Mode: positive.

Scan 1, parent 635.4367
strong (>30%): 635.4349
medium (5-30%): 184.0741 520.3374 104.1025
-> Tentatively the lipid PC 24:2 (C32H60NO8P, [M+NH4]+). Confidence 0.53. It comes off at 6.3 min.
Fragment ions: 520.3374 = C26H51NO7P+ | 635.4349 = C32H64N2O8P+ (precursor)

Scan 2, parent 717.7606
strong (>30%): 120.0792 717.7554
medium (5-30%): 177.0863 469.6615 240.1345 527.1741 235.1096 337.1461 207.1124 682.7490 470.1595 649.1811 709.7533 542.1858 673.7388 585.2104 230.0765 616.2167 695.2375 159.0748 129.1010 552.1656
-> Tentative formulas, best first: C48H97N2O+ (37% of fragment height). It comes off at 3.7 min.

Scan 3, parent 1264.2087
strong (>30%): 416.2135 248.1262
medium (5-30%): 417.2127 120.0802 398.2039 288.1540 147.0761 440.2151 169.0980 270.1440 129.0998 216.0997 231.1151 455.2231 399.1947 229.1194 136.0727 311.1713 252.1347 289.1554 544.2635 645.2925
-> Unassigned. It comes off at 5.8 min.

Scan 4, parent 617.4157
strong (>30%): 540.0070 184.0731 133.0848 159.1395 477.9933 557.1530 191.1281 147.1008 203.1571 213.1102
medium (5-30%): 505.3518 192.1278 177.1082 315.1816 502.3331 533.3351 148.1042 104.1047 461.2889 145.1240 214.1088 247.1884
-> By mass alone: 104.1047 C5H14NO+. Commonly read as 104.1047 (choline), though other structures fit. It comes off at 7.1 min.

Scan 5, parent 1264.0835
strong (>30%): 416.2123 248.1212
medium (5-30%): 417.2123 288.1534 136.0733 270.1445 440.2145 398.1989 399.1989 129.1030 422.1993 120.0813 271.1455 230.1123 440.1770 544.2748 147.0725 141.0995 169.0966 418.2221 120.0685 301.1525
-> By mass alone: 129.1030 C6H13N2O+. It comes off at 5.8 min.

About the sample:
Organism: Homo sapiens
Acquired on: maXis
Sample metadata: material: plasma
Project: S aureus infection biomarkers
